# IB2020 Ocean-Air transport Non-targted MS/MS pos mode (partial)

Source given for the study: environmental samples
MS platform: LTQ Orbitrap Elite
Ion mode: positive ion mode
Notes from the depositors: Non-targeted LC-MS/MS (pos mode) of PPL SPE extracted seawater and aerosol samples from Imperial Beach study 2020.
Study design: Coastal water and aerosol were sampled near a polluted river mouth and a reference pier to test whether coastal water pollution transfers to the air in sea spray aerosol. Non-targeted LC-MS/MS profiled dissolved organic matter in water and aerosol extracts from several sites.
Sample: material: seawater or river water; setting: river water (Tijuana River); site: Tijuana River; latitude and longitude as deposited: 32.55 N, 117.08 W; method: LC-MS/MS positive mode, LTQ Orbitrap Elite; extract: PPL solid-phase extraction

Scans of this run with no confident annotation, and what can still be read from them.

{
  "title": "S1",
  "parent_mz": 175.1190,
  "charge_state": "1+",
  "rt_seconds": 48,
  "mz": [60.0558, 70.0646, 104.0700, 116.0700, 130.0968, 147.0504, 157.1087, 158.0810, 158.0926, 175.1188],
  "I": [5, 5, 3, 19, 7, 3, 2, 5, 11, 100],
  "annotation": ["", "C4H8N+", "C4H10NO2+ (loss of C2H5N3)", "C5H10NO2+ (loss of CH5N3)", "C5H12N3O+ (loss of CH3NO)", "", "", "", "C6H12N3O2+ (loss of NH3)", "C6H15N4O2+ precursor"]
}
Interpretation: Best ion formula, uncertain: C6H15N4O2+. This spectrum alone may not be enough to confirm it.
Possible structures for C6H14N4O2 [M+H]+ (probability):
- Arginine, NC(N)=NCCCC(N)C(=O)O: 0.55
- none of these: 0.45

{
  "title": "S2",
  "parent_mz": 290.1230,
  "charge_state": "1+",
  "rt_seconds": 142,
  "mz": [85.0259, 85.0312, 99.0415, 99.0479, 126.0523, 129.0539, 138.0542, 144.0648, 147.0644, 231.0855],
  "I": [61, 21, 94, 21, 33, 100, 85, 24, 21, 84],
  "annotation": ["", "", "", "", "", "C6H9O3+", "C7H8NO2+", "C6H10NO3+", "C6H11O4+", "C10H15O6+ (loss of C2H5NO)"]
}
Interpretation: Best ion formula, uncertain: C12H20NO7+.

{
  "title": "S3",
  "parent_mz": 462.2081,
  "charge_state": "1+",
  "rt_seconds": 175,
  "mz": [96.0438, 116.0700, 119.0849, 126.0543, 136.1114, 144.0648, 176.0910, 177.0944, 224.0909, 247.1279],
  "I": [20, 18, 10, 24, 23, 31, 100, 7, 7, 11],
  "annotation": ["C5H6NO+", "C5H10NO2+", "C9H11+", "C6H8NO2+", "C9H14N+", "C6H10NO3+", "C7H14NO4+", "", "C11H14NO4+", "C10H19N2O5+"]
}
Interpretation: Ion C19H32N3O10+, likely [M+H]+ of C19H31N3O10; structure open. Class: Carboxylic acids and derivatives.

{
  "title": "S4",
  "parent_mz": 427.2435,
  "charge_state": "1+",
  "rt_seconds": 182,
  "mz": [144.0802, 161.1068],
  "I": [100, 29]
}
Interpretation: Candidate ion formulas, none certain: C21H35N2O7+ (69% of fragment height). The first would be C21H34N2O7 as [M+H]+. Under C21H35N2O7+: fragments: 161.1068 C10H13N2+, 144.0802 C10H10N+. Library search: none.

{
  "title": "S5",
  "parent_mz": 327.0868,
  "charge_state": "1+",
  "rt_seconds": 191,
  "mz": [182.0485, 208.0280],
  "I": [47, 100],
  "annotation": ["C6H8N5S+", "C7H6N5OS+"]
}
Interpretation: Tentatively CSc1nc(NC(=O)NC(C(=O)O)C(C)O)c2[nH]cnc2n1 (C11H14N6O4S, [M+H]+).
Possible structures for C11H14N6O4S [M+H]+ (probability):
- CSc1nc(NC(=O)NC(C(=O)O)C(C)O)c2[nH]cnc2n1: 0.56
- none of these: 0.44

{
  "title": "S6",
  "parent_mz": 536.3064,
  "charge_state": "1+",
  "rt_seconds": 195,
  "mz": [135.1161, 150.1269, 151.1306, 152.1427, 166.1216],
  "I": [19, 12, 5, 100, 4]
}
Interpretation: Candidate ion formulas, none certain: C25H46NO11+ (90% of fragment height). The first would be C25H42O11 as [M+NH4]+. Under C25H46NO11+: assigned ions: 166.1216 C10H16NO+, 152.1427 C10H18N+, 150.1269 C10H16N+, 135.1161 C10H15+. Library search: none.

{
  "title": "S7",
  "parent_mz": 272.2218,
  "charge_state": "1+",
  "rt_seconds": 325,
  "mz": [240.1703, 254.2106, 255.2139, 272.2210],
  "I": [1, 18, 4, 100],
  "annotation": ["", "C15H28NO2+ (loss of H2O)", "", "C15H30NO3+ precursor"]
}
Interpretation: Ion C15H30NO3+, likely [M+H]+ of C15H29NO3; structure open.

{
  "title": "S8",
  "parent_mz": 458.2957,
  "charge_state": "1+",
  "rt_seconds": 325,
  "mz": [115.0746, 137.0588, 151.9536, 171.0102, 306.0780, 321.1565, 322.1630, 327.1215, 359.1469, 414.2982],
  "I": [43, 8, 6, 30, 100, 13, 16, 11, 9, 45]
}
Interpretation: The ion is C20H44NO10+. A better scan would help confirm this.

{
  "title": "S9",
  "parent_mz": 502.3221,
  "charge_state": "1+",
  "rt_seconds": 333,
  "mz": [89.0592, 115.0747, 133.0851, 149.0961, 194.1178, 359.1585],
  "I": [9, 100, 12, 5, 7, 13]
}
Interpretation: By mass alone: 133.0851 C6H13O3+, 115.0747 C6H11O2+, 89.0592 C4H9O2+. No formula scored well. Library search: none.

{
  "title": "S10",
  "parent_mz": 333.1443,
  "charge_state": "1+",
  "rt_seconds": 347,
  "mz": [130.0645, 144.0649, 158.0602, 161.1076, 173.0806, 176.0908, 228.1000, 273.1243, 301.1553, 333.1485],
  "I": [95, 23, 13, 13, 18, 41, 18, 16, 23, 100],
  "annotation": ["C9H8N+", "C6H10NO3+", "C10H8NO+", "", "C8H13O4+", "C7H14NO4+", "C14H14NO2+", "", "", ""]
}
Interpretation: Best ion formula, uncertain: C17H21N2O5+.
Possible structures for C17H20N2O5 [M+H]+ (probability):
- COC(=O)CCC(NC(=O)Cc1c[nH]c2ccccc12)C(=O)OC: 0.20
- none of these: 0.80

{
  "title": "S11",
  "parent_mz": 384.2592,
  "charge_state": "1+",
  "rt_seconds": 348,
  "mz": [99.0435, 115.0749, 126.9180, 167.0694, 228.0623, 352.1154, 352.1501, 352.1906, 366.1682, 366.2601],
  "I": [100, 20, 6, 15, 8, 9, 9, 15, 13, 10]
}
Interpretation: By mass alone: 115.0749 C6H11O2+, 99.0435 C5H7O2+. No formula scored well. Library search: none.

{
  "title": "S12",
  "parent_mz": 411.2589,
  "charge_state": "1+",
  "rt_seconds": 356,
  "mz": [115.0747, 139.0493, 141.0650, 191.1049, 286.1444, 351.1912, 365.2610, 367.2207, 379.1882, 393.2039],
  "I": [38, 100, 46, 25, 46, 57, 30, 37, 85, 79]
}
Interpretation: By mass alone: 141.0650 C6H9N2O2+, 139.0493 C6H7N2O2+, 115.0747 C6H11O2+. No formula scored well. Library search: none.

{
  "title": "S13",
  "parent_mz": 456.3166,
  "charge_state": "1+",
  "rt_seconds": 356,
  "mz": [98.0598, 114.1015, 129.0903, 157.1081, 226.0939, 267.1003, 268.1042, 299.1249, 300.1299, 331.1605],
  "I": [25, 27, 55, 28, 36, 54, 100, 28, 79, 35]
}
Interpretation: The ion is C21H46NO9+. A better scan would help confirm this.

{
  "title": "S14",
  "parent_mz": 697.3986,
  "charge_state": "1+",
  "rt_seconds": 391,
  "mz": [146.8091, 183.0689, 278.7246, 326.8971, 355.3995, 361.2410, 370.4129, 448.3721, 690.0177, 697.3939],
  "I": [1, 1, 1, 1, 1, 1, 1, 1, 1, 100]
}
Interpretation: The ion is C31H62NaO15+. This ion alone may not settle the call.

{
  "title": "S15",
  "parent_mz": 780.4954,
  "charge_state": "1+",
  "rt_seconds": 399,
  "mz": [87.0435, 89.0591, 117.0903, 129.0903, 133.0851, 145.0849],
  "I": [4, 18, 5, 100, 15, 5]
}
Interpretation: By mass alone: 133.0851 C6H13O3+, 129.0903 C7H13O2+, 89.0591 C4H9O2+. Possible markers: 133.0851 (polyethylene glycol unit), 89.0591 (polyethylene glycol unit). No formula scored well. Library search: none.
